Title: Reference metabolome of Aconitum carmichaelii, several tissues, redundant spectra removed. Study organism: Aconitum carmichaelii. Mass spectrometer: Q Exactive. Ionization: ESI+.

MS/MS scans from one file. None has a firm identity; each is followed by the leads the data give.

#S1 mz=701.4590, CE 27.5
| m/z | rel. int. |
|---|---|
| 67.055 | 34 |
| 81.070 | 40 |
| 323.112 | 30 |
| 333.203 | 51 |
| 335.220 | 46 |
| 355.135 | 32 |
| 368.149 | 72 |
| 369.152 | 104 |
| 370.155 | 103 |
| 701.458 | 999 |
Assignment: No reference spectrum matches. No confident formula. Fragments with one fitting formula: 81.070 C6H9+, 67.055 C5H7+.

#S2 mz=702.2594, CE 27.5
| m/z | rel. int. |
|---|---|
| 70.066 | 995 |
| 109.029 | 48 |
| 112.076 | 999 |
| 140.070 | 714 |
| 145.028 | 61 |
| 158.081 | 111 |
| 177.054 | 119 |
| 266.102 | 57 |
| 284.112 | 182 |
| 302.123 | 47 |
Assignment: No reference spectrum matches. Tentative formulas, best first: C31H44NO17+ (94% of fragment height). Under C31H44NO17+: main product ions: 284.112 C13H18NO6+, 177.054 C10H9O3+.

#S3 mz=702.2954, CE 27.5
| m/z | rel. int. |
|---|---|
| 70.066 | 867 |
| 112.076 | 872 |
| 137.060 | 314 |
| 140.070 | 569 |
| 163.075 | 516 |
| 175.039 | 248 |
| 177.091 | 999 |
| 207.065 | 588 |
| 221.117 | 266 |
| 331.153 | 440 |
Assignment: Best ion formula, uncertain: C32H48NO16+.

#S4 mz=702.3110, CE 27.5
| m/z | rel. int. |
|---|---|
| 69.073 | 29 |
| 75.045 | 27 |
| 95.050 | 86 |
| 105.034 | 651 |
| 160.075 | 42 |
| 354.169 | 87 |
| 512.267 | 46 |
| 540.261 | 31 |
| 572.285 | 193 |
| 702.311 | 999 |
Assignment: Fragment formulas: 572.285 C31H42NO9+, 512.267 C29H38NO7+, 354.169 C21H24NO4+, 160.075 C10H10NO+, 105.034 C7H5O+, 95.050 C6H7O+. Best ion formula, uncertain: C36H48NO13+.

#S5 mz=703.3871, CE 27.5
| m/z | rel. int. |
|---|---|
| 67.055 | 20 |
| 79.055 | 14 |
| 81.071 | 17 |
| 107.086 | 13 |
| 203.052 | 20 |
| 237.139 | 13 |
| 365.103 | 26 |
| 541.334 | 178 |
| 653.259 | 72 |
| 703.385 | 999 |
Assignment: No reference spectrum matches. No confident formula. Losses from the precursor: C6H10O5 to 541.334. Fragments with one fitting formula: 107.086 C8H11+, 81.071 C6H9+, 79.055 C6H7+, 67.055 C5H7+.

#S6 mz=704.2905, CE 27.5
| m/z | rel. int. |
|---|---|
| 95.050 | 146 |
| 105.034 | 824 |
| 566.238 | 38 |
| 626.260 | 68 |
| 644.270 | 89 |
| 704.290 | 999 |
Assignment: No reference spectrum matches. Tentative formulas, best first: C35H46NO14+ (90% of fragment height). Losses from the precursor: C2H4O2 to 644.270. Fragments with one fitting formula: 95.050 C6H7O+.

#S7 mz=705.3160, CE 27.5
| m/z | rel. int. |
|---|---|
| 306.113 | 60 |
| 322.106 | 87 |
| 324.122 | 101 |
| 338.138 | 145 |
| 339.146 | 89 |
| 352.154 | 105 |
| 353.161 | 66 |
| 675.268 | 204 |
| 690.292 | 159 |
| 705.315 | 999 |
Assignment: Fragments: 675.268 C40H39N2O8+, 338.138 C20H20NO4+. C42H45N2O8+; most likely C42H44N2O8 as [M+H]+. No structure assigned.
Chance of each structure for C42H44N2O8 [M+H]+: COc1cc2c(-c3c4c5c(cc(OC)c(OC)c5c5cc(OC)c(OC)cc35)CCN4C)c3c4c(cc(OC)c(OC)c4c2cc1OC)CCN3C (0.44); none of these (0.56)

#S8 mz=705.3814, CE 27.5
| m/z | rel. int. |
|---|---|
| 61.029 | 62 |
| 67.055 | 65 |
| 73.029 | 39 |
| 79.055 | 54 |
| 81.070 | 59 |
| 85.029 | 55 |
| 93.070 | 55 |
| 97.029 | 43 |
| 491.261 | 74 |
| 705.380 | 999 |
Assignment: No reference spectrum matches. Tentative formulas, best first: C36H58NaO12+ (96% of fragment height). Fragments with one fitting formula: 97.029 C5H5O2+, 93.070 C7H9+, 85.029 C4H5O2+, 81.070 C6H9+, 79.055 C6H7+, 73.029 C3H5O2+, 67.055 C5H7+, 61.029 C2H5O2+.

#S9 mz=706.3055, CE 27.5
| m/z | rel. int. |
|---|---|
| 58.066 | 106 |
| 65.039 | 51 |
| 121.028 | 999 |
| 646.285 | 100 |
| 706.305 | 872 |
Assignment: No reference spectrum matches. Tentative formulas, best first: C35H48NO14+ (97% of fragment height). Fragments with one fitting formula: 65.039 C5H5+, 58.066 C3H8N+.

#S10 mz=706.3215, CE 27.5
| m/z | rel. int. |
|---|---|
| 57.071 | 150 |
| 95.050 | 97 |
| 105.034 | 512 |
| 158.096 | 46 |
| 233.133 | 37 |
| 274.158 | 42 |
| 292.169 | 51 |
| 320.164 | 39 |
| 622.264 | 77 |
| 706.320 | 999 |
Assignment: Best ion formula, uncertain: C39H48NO11+. Likely class: Prenol lipids.
Chance of each structure for C39H47NO11 [M+H]+: CC(=O)NC(c1ccccc1)C(O)C(=O)OC1CC2(O)C(OC(=O)c3ccccc3)C3C4(C)COC4CC(O)C3(C)C(=O)C(O)C(=C1C)C2(C)C (0.18); C=C(OC1CC2(O)C(O)C3C4(OC(C)=O)COC4CC(O)C3(C)C(=O)C(O)C(=C1C)C2(C)C)C(O)C(NC(=O)c1ccccc1)c1ccccc1 (0.12); CC(=O)OC1C(=O)C2(C)C(O)CC3OCC3(C)C2C(OC(=O)c2ccccc2)C2(O)CC(OC(=O)C(O)C(N)c3ccccc3)C(C)=C1C2(C)C (0.10); CC(=O)OC12CCC1CC(O)C1(C)C(=O)C(O)C3=C(C)C(OC(=O)C(O)C(N)c4ccccc4)CC(O)(C(OC(=O)c4ccccc4)C21)C3(C)C (0.04); CNC(c1ccccc1)C(O)C(=O)OC1CC2(O)C(OC(=O)c3ccccc3)C3C4COC4CC(O)C3(C)C(=O)C(OC(C)=O)C(=C1C)C2(C)C (0.04); none of these (0.52)

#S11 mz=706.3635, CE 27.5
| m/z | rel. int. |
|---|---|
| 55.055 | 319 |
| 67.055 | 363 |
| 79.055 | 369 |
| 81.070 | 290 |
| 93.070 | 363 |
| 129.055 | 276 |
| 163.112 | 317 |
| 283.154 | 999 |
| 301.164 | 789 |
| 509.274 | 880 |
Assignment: Tentatively the lipid MGDG 24:5;O5 (C33H52O15, [M+NH4]+).

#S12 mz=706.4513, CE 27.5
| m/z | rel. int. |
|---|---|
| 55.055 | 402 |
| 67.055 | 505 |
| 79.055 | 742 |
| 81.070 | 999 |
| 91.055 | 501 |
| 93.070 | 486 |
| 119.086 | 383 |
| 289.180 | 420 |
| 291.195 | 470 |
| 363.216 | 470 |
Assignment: Fragments: 291.195 C18H27O3+, 93.070 C7H9+, 91.055 C7H7+, 81.070 C6H9+, 79.055 C6H7+, 67.055 C5H7+. Best ion formula, uncertain: C39H64NO10+.

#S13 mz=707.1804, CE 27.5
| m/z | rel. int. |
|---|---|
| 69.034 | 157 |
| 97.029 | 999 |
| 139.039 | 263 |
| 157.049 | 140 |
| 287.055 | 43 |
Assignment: Fragment formulas: 287.055 C15H11O6+, 157.049 C7H9O4+, 139.039 C7H7O3+, 97.029 C5H5O2+, 69.034 C4H5O+. Tentatively CC(=O)OC1COC(OCC2OC(Oc3c(-c4ccc(O)cc4)oc4cc(O)cc(O)c4c3=O)C(O)C(O)C2O)C(OC(C)=O)C1OC(C)=O or a related isomer (C32H34O18, [M+H]+). Likely class: Flavonoids.

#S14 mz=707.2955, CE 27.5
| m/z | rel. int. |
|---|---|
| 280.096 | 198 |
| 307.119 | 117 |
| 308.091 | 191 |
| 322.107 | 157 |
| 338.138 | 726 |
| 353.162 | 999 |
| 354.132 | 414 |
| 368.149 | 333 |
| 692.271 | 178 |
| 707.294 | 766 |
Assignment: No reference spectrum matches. Tentative formulas, best first: C41H43N2O9+ (100% of fragment height).

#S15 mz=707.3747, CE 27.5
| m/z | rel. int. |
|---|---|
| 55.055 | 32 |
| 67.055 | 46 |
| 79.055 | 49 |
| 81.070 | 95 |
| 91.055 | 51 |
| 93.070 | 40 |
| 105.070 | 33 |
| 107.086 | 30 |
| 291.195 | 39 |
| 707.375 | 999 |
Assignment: Best ion formula, uncertain: C36H55N2O12+.

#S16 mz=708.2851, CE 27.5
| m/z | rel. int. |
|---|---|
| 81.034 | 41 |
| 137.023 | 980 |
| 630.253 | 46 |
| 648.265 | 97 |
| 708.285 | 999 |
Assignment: Assigned ions: 648.265 C32H42NO13+, 630.253 C32H40NO12+, 137.023 C7H5O3+. Best ion formula, uncertain: C34H46NO15+.

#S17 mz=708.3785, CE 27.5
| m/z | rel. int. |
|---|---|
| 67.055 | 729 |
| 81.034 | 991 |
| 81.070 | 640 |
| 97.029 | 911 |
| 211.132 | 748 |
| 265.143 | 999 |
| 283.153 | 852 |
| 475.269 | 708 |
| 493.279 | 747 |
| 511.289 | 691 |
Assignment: C33H58NO15+; most likely C33H54O15 as [M+NH4]+. No structure assigned.

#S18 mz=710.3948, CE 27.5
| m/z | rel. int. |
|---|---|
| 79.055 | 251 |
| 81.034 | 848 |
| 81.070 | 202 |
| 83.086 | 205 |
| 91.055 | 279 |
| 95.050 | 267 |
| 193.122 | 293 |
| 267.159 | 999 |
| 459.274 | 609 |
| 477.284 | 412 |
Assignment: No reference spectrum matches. No confident formula. Fragments with one fitting formula: 95.050 C6H7O+, 91.055 C7H7+, 83.086 C6H11+, 81.070 C6H9+, 81.034 C5H5O+, 79.055 C6H7+. Possible markers: 91.055 (benzyl or tropylium).

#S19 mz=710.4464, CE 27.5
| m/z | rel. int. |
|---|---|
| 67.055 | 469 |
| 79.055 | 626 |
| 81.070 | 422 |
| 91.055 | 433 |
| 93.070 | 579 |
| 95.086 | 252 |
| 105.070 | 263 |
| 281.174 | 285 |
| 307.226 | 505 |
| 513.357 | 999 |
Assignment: C38H64NO11+; most likely C38H60O11 as [M+NH4]+. No structure assigned.

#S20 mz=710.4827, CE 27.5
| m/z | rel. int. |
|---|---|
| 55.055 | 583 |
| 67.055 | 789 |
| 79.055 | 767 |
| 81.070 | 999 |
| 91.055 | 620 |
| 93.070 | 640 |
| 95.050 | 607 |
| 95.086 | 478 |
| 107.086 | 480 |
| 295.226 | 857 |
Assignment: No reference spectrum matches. Tentative formulas, best first: C39H68NO10+ (100% of fragment height). Fragments with one fitting formula: 107.086 C8H11+, 95.050 C6H7O+, 93.070 C7H9+, 91.055 C7H7+, 81.070 C6H9+, 79.055 C6H7+, 67.055 C5H7+, 55.055 C4H7+. Possible markers: 91.055 (benzyl or tropylium).

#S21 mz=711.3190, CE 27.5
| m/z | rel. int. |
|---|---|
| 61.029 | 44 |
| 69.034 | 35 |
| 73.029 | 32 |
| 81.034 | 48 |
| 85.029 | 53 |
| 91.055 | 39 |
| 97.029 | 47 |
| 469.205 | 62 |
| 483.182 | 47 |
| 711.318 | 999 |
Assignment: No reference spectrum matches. Tentative formulas, best first: C33H52NaO15+ (100% of fragment height). Fragments with one fitting formula: 97.029 C5H5O2+, 91.055 C7H7+, 85.029 C4H5O2+, 81.034 C5H5O+, 73.029 C3H5O2+, 69.034 C4H5O+, 61.029 C2H5O2+. Possible markers: 91.055 (benzyl or tropylium).

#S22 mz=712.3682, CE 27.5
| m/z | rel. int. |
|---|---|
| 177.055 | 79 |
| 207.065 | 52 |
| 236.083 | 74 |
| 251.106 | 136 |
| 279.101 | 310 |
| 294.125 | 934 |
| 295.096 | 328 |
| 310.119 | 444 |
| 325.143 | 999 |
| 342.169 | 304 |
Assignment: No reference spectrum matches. Tentative formulas, best first: C39H54NO11+ (95% of fragment height).

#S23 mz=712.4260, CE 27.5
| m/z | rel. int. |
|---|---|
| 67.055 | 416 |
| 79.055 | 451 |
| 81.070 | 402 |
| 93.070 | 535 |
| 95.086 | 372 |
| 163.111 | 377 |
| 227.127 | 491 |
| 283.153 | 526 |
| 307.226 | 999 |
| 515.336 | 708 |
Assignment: C37H62NO12+; most likely C37H58O12 as [M+NH4]+. No structure assigned.

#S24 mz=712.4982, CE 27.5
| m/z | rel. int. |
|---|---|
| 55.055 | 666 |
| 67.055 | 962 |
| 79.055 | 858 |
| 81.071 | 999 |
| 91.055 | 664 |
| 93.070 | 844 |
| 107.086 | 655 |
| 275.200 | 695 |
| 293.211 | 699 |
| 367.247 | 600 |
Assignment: Assigned ions: 81.071 C6H9+, 79.055 C6H7+, 67.055 C5H7+. Best ion formula, uncertain: C39H70NO10+.

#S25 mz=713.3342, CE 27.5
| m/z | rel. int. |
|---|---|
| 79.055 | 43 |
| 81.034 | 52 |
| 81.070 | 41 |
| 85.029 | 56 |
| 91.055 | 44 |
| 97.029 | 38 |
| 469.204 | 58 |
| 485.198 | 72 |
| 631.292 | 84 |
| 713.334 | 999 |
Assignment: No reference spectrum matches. Tentative formulas, best first: C30H53N2O17+ (91% of fragment height); C33H54NaO15+ (87% of fragment height). Fragments with one fitting formula: 97.029 C5H5O2+, 91.055 C7H7+, 85.029 C4H5O2+, 81.070 C6H9+, 81.034 C5H5O+, 79.055 C6H7+. Possible markers: 91.055 (benzyl or tropylium).

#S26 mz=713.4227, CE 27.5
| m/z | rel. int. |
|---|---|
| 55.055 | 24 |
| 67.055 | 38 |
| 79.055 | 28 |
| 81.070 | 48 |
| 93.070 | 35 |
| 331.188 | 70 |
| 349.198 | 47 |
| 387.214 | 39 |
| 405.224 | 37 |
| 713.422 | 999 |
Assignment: Best ion formula, uncertain: C39H62NaO10+.

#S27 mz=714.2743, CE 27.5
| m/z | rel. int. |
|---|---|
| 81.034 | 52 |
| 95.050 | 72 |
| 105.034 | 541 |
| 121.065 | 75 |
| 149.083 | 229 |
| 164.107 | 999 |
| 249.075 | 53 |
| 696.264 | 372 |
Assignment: Best ion formula, uncertain: C36H44NO14+.

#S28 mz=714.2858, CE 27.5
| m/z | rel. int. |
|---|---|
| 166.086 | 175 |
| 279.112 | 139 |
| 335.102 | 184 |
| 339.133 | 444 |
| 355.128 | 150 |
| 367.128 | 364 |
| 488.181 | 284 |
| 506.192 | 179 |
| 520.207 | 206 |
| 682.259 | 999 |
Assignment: Peaks explained: 682.259 C34H40N3O12+, 367.128 C20H19N2O5+, 339.133 C19H19N2O4+. C35H44N3O13+; most likely C35H43N3O13 as [M+H]+. No structure assigned.

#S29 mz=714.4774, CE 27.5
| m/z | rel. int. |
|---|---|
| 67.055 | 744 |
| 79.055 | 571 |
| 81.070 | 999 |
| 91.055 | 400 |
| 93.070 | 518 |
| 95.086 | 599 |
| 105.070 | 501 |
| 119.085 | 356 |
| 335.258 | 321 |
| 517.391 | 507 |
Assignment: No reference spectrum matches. Tentative formulas, best first: C38H68NO11+ (92% of fragment height). Fragments with one fitting formula: 119.085 C9H11+, 105.070 C8H9+, 95.086 C7H11+, 93.070 C7H9+, 91.055 C7H7+, 81.070 C6H9+, 79.055 C6H7+, 67.055 C5H7+. Possible markers: 91.055 (benzyl or tropylium).

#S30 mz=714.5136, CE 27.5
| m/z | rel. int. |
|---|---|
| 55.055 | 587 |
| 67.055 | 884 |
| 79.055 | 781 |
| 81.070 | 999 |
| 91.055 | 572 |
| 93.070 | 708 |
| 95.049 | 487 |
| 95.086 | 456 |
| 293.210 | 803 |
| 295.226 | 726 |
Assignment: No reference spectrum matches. No confident formula. Fragments with one fitting formula: 95.086 C7H11+, 95.049 C6H7O+, 93.070 C7H9+, 91.055 C7H7+, 81.070 C6H9+, 79.055 C6H7+, 67.055 C5H7+, 55.055 C4H7+. Possible markers: 91.055 (benzyl or tropylium).
